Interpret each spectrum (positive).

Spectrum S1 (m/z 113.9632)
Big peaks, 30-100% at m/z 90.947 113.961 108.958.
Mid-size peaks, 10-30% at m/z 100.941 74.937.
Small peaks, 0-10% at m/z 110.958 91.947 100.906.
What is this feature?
Reads as inorganic or metal-containing ion. It comes off at 639 s.

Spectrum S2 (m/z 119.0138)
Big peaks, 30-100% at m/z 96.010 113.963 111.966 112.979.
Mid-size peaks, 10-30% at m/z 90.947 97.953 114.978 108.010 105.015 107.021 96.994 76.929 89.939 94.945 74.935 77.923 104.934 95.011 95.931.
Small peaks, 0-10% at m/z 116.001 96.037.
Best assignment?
Reads as inorganic or metal-containing ion. This scan alone may not settle the call. It comes off at 619 s.

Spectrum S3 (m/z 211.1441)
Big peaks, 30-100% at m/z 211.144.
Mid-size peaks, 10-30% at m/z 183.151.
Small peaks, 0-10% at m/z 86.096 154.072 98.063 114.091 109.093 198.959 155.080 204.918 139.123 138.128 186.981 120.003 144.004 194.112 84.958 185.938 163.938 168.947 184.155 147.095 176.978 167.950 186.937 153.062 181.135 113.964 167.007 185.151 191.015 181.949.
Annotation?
Tentatively Cyclo(proline-leucine), CC(C)CC1NC(=O)C2CCCN2C1=O or a related isomer (C11H18N2O2, [M+H]+). Class: Carboxylic acids and derivatives. It comes off at 653 s.
Chance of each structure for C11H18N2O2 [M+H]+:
0.57 Cyclo(proline-leucine), CC(C)CC1NC(=O)C2CCCN2C1=O
0.07 CCCCC1NC(=O)C2CCCN2C1=O
0.36 something else
Assigned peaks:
211.144: precursor
183.151: C10H19N2O+ loss of CO
181.135: C10H17N2O+ loss of CH2O
139.123: C8H15N2+ loss of C3H4O2
138.128: C9H16N+ loss of C2H3NO2
114.091: C6H12NO+ loss of C5H7NO
86.096: C5H12N+

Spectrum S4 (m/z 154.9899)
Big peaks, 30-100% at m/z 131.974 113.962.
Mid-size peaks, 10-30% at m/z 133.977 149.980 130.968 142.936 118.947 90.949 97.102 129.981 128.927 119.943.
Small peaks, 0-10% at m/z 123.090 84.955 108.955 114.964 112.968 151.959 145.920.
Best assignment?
Reads as inorganic or metal-containing ion. This scan alone may not settle the call. It comes off at 625 s.

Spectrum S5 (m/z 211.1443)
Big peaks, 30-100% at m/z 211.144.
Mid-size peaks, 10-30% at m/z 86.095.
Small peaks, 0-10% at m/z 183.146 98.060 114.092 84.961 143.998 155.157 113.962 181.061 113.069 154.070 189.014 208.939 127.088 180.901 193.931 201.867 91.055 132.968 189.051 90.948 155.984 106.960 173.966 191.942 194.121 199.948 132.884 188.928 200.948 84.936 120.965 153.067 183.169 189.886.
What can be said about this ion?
Tentatively Cyclo(proline-leucine), CC(C)CC1NC(=O)C2CCCN2C1=O or a related isomer (C11H18N2O2, [M+H]+). It comes off at 618 s.

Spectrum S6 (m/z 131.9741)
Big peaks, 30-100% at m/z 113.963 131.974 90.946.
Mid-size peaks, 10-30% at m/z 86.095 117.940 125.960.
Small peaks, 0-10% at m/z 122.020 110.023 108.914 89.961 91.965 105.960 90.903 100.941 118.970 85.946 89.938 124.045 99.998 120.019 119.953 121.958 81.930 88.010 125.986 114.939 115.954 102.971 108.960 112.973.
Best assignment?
Reads as inorganic or metal-containing ion. It comes off at 611 s.

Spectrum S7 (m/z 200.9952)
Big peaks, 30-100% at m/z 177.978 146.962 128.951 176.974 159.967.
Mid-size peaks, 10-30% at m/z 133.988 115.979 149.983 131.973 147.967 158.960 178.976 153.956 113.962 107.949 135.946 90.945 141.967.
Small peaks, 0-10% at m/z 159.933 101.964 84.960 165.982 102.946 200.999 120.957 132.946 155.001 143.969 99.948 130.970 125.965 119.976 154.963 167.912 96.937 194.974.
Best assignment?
Reads as inorganic or metal-containing ion. It comes off at 619 s.

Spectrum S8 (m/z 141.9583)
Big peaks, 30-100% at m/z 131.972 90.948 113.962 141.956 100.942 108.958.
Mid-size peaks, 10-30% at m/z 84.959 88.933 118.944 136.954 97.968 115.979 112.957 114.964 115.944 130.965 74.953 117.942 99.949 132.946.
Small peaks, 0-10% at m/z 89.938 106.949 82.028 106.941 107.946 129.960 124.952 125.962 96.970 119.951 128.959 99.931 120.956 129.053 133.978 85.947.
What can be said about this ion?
Reads as inorganic or metal-containing ion. It comes off at 610 s.

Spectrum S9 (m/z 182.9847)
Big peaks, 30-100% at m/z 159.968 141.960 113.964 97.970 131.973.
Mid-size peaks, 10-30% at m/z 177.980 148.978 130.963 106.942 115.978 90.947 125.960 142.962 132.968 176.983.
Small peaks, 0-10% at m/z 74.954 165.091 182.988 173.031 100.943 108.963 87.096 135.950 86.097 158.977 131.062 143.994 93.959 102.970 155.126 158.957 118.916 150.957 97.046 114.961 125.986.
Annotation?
Reads as inorganic or metal-containing ion. This scan alone may not settle the call. It comes off at 646 s.

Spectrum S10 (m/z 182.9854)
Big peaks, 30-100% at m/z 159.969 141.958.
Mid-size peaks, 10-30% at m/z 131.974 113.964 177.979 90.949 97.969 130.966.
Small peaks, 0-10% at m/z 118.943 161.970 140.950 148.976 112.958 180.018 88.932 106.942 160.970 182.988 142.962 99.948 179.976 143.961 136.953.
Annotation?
Reads as inorganic or metal-containing ion. It comes off at 607 s.

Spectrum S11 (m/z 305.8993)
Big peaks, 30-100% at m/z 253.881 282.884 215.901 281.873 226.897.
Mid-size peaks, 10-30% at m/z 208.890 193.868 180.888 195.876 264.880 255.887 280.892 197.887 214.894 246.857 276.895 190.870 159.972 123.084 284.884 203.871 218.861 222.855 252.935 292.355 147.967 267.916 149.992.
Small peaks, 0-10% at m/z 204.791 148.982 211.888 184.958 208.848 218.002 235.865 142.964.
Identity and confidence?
Reads as inorganic or metal-containing ion. This scan alone may not settle the call. It comes off at 617 s.

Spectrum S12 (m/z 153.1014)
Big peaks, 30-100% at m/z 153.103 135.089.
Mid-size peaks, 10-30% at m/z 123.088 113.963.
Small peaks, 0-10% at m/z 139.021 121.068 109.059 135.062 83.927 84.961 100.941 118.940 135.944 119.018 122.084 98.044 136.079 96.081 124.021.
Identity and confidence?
Ion formula C8H13N2O+; adduct and structure open. This scan alone may not settle the call. It comes off at 645 s.

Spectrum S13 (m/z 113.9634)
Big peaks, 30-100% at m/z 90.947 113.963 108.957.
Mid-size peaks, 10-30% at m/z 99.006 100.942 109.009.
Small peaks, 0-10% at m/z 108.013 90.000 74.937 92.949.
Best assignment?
Reads as inorganic or metal-containing ion. It comes off at 605 s.

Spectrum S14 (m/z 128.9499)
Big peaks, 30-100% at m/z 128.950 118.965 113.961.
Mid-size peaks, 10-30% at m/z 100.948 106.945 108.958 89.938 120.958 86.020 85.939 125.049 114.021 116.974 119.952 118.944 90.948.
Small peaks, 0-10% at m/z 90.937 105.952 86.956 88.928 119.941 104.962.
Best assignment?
Ion formula probably C2H3Cl2O2+. This scan alone may not settle the call. Some main peaks are unassigned, so the spectrum may be mixed. It comes off at 619 s.

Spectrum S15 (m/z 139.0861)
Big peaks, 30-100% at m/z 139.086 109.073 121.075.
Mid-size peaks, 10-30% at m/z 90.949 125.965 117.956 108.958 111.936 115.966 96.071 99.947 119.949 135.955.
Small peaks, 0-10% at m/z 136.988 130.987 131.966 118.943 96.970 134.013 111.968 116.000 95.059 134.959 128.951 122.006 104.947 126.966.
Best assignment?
Ion formula C7H11N2O+; adduct and structure open. This scan alone may not settle the call. It comes off at 625 s.

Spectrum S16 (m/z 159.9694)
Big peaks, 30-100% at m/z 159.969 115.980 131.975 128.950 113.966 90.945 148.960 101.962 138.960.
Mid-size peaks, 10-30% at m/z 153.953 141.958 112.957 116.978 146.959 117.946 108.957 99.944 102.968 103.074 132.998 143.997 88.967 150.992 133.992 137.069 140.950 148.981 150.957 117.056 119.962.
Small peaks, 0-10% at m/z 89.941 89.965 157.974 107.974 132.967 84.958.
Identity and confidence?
Reads as inorganic or metal-containing ion. This scan alone may not settle the call. It comes off at 608 s.

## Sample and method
Study organism: Escherichia coli
Mass spectrometer: maXis 4G
Study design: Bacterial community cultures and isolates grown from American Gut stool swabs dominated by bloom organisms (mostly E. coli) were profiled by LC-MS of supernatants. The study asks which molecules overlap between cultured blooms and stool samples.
Medium: tryptic soy broth
Extract: solid-phase extraction, methanol eluate
Material: culture supernatant
Study: AMG Bloom Attack
Tags: bacteria, cultures, bloom
